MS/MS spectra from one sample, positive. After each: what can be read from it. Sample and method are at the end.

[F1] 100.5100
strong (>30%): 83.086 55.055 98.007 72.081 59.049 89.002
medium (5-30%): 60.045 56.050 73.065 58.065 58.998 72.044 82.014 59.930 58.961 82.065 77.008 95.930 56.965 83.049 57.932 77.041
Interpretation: Unassigned. It comes off at 630 s.

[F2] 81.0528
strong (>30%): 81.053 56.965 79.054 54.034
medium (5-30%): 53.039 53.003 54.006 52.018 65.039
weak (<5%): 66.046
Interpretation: Unassigned. It comes off at 632 s.

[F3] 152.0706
strong (>30%): 152.071 [precursor] 110.060 [C6H8NO+]
weak (<5%): 107.960 107.049 [C7H7O+] 111.044 [C6H7O2+] 106.956 111.001 51.005
Interpretation: Ion C8H10NO2+, likely [M+H]+ of C8H9NO2; structure open. It comes off at 631 s.
Possible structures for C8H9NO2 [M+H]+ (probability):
Acetaminophen, CC(=O)Nc1ccc(O)cc1 0.26
other 0.74

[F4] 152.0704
strong (>30%): 152.071 [precursor] 110.060 [C6H8NO+]
weak (<5%): 129.021 107.960 134.060 [C8H8NO+] 92.080
Interpretation: [M+H]+ of C8H9NO2, probably Acetaminophen, CC(=O)Nc1ccc(O)cc1. It comes off at 624 s.
Possible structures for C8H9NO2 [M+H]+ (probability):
Acetaminophen, CC(=O)Nc1ccc(O)cc1 0.75
other 0.25

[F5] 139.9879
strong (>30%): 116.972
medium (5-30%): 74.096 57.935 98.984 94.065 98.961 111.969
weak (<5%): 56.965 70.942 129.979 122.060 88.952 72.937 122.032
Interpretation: Likely inorganic or metal-containing ion. It comes off at 630 s.

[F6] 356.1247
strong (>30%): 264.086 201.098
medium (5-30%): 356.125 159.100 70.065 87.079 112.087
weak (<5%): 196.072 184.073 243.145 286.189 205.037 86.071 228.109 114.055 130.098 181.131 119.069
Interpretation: Candidate ion formulas, none certain: C16H20F2N3O2S+ 0.27. Small ions: 112.087 C5H10N3+, 70.065 C4H8N+. It comes off at 629 s.

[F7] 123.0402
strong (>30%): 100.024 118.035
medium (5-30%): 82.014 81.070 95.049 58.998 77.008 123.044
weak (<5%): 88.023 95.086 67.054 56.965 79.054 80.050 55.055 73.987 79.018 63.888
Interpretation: Reads as magnesium adduct ion (MgC4H7N2O+). It comes off at 626 s.

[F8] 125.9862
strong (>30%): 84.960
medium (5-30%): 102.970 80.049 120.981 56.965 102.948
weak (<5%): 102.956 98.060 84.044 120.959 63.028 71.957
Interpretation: Reads as calcium adduct ion (CaC3H4NO2+). It comes off at 631 s.

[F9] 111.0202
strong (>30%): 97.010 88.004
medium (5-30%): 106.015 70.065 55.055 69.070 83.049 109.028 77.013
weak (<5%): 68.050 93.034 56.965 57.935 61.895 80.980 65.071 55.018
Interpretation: No confident match or formula. It comes off at 628 s.

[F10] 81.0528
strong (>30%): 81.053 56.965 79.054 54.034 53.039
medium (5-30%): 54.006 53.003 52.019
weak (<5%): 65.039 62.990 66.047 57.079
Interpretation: No annotation. It comes off at 625 s.

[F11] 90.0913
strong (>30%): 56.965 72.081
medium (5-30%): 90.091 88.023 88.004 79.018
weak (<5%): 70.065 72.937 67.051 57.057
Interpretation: The ion is C4H12NO+. Some main peaks are unassigned, so the spectrum may be mixed. It comes off at 627 s.

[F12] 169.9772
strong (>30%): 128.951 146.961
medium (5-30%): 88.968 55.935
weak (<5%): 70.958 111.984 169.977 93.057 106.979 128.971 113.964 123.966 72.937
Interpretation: Likely inorganic or metal-containing ion. It comes off at 631 s.

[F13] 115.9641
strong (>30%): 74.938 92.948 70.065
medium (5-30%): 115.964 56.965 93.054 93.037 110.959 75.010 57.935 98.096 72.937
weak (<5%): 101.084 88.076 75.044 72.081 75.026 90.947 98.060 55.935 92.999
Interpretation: Reads as nickel adduct ion (NiC2H4NO+). It comes off at 632 s.

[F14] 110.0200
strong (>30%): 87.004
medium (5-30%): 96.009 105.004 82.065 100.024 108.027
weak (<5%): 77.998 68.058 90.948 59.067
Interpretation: Reads as magnesium adduct ion (MgC2H4N3O+). It comes off at 629 s.

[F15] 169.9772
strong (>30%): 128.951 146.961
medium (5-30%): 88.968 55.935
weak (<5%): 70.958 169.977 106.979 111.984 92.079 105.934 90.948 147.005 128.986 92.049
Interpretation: Likely inorganic or metal-containing ion. It comes off at 625 s.

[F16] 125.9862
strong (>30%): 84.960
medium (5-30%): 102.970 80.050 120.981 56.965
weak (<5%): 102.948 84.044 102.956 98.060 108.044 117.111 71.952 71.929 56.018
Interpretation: Reads as calcium adduct ion (CaC3H4NO2+). It comes off at 624 s.

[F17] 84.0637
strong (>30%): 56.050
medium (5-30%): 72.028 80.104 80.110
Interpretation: Ion C4H7N2+, likely [M+H]+ of C4H6N2; structure open. What was isolated is the M+1 isotope of that ion. It comes off at 632 s.

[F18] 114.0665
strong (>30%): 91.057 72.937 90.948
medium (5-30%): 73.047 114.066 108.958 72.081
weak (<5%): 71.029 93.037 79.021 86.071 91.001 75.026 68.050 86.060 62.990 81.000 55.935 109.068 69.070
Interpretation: Tentative composition C4H8N3O+. The call may need more than this one scan. Some main peaks are unassigned, so the spectrum may be mixed. It comes off at 630 s.

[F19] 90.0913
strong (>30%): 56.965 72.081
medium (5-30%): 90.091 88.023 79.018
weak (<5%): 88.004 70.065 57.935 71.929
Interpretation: The ion is C4H12NO+. Some main peaks are unassigned, so the spectrum may be mixed. It comes off at 634 s.

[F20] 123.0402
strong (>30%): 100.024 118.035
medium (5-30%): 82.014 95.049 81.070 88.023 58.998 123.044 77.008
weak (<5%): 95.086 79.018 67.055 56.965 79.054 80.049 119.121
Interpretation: Reads as magnesium adduct ion (MgC4H7N2O+). It comes off at 633 s.

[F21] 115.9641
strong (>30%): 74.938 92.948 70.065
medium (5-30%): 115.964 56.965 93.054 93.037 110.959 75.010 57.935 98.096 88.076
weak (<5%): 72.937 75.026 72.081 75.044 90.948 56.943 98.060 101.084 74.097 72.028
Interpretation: Reads as nickel adduct ion (NiC2H4NO+). It comes off at 625 s.

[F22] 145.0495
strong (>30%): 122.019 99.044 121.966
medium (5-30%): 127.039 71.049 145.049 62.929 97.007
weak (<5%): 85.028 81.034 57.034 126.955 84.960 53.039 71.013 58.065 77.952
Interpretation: The ion is C6H9O4+. Some main peaks are unassigned, so the spectrum may be mixed. It comes off at 625 s.

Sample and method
Organism: Homo sapiens
Material: plasma
Method: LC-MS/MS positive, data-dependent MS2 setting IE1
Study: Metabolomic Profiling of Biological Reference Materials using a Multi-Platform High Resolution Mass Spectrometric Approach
